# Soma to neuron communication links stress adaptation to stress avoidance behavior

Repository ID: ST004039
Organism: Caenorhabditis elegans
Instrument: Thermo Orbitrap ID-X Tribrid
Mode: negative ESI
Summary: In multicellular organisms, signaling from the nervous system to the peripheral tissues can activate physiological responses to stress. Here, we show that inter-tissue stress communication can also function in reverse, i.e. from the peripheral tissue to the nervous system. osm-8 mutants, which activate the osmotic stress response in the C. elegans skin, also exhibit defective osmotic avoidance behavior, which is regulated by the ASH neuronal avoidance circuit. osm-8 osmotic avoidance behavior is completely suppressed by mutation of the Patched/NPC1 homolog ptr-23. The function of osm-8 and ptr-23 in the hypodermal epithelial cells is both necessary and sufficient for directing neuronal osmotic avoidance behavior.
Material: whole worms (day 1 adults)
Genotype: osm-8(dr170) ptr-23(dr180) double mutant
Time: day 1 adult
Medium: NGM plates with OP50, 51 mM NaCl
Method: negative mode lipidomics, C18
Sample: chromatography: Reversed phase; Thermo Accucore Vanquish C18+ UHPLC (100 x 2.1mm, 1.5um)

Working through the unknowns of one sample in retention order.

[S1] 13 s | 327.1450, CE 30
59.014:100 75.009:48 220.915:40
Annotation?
Ion formula probably C16H23O7-. This scan alone may not settle the call. (p = 0.87) The spectrum may be mixed.
Peak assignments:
  75.009 = C2H3O3-
  59.014 = C2H3O2-

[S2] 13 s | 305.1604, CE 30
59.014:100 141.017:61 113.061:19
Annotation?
Ion formula probably C14H25O7-. This scan alone may not settle the call. (p = 0.69) The spectrum may be mixed.
Peak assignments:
  113.061 = C6H9O2-
  59.014 = C2H3O2-

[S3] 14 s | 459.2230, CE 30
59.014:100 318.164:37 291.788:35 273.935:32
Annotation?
Ion formula probably C22H35O10-. This scan alone may not settle the call. Much of the strong signal is not assigned to this ion. The spectrum may be mixed.

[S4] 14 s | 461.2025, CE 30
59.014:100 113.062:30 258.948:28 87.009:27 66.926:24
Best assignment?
Ion formula probably C21H33O11-. (p = 0.73) The spectrum may be mixed.
Peak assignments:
  113.062 = C6H9O2-
  87.009 = C3H3O3-
  59.014 = C2H3O2-

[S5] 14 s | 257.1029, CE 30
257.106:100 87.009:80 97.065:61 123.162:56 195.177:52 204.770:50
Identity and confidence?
The ion is C12H17O6-. This scan alone may not settle the call. The spectrum may be mixed.

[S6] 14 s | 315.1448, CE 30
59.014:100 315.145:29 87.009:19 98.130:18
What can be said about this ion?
Ion formula probably C15H23O7-. This scan alone may not settle the call. (p = 0.84) The spectrum may be mixed.
Peak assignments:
  315.145 = C15H23O7- (precursor)
  87.009 = C3H3O3-
  59.014 = C2H3O2-

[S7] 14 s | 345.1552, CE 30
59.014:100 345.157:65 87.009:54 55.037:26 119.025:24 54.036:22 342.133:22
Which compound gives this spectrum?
The ion is C16H25O8-. This scan alone may not settle the call. (p = 0.96).
Peak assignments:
  345.157 = C16H25O8- (precursor)
  87.009 = C3H3O3-
  59.014 = C2H3O2-

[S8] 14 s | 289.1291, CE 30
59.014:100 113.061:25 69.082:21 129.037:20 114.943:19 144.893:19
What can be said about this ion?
The ion is C13H21O7-. This scan alone may not settle the call. (p = 0.91).
Peak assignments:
  113.061 = C6H9O2-
  59.014 = C2H3O2-
